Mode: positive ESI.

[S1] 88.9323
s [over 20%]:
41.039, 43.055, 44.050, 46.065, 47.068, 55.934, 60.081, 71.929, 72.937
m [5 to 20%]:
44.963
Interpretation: Probably not a sample metabolite as such: iron adduct ion, FeHO2+.

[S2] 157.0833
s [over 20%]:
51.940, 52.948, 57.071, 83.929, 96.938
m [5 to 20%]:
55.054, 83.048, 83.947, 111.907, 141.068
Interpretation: Reads as inorganic or metal-containing ion.

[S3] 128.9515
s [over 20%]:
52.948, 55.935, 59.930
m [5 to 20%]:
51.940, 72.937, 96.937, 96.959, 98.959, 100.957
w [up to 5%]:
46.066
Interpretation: Reads as inorganic or metal-containing ion.

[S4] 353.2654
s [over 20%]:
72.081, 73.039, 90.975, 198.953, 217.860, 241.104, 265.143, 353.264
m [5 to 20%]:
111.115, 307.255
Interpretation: By mass alone: 73.039 C2H5N2O+, 72.081 C4H10N+. No confident formula. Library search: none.

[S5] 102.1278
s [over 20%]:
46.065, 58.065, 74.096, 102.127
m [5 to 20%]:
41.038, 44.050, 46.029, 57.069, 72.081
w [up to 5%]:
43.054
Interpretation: [M+H]+ of C6H15N, probably Triethylamine, CCN(CC)CC.
Candidates for C6H15N [M+H]+, with the chance of each: Triethylamine, CCN(CC)CC, p=0.80; not listed, p=0.20
Assigned peaks: 41.038 C3H5+ (C3H11N lost); 43.054 C3H7+ (C3H9N lost); 44.050 C2H6N+ (C4H10 lost); 46.065 C2H8N+ (C4H8 lost); 57.069 C4H9+ (C2H7N lost); 58.065 C3H8N+ (C3H8 lost); 72.081 C4H10N+ (C2H6 lost); 74.096 C4H12N+ (C2H4 lost); 102.127 precursor

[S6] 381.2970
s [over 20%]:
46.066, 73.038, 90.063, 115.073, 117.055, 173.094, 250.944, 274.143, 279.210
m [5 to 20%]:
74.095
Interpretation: By mass alone: 117.055 C5H9O3+, 74.095 C4H12N+. No confident formula. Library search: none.

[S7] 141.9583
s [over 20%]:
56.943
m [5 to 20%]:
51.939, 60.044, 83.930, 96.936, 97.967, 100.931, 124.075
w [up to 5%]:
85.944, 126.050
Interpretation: Reads as inorganic or metal-containing ion.

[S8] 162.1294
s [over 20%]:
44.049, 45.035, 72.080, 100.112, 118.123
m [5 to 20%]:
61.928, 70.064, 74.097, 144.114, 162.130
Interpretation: By mass alone: 100.112 C6H14N+, 72.080 C4H10N+, 44.049 C2H6N+. No confident formula. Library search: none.

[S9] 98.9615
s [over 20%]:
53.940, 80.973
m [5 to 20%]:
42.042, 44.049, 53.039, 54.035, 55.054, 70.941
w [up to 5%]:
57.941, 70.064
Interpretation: Reads as inorganic or metal-containing ion.

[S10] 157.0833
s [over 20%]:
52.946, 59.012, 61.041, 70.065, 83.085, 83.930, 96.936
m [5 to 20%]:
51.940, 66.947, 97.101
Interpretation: By mass alone: 59.012 C2H3O2+. No confident formula. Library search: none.

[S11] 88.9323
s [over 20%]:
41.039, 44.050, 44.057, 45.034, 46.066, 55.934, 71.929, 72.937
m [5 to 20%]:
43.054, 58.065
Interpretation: Probably not a sample metabolite as such: iron adduct ion, FeHO2+.

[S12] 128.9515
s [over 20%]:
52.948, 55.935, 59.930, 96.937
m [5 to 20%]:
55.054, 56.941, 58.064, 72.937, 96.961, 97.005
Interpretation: Reads as inorganic or metal-containing ion.

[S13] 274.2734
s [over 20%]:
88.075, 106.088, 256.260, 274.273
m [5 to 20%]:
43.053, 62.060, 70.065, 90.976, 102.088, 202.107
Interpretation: [M+H]+ of C16H35NO2; a weak lead is Lauryldiethanolamine, CCCCCCCCCCCCN(CCO)CCO or something close to it.

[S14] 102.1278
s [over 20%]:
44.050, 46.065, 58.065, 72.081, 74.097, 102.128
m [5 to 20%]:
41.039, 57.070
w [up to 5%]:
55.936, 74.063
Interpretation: [M+H]+ of C6H15N, probably Triethylamine, CCN(CC)CC. Class: Organonitrogen compounds.
Candidates for C6H15N [M+H]+, with the chance of each: Triethylamine, CCN(CC)CC, p=0.80; not listed, p=0.20
Assigned peaks: 41.039 C3H5+ (C3H11N lost); 44.050 C2H6N+ (C4H10 lost); 46.065 C2H8N+ (C4H8 lost); 57.070 C4H9+ (C2H7N lost); 58.065 C3H8N+ (C3H8 lost); 72.081 C4H10N+ (C2H6 lost); 74.097 C4H12N+ (C2H4 lost); 102.128 precursor

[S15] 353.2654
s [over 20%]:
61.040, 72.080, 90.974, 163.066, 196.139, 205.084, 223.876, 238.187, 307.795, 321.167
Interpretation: By mass alone: 72.080 C4H10N+. No confident formula. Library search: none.

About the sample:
Organism or sample type: Homo sapiens
Acquired on: 6545 Q-TOF LC/MS
Study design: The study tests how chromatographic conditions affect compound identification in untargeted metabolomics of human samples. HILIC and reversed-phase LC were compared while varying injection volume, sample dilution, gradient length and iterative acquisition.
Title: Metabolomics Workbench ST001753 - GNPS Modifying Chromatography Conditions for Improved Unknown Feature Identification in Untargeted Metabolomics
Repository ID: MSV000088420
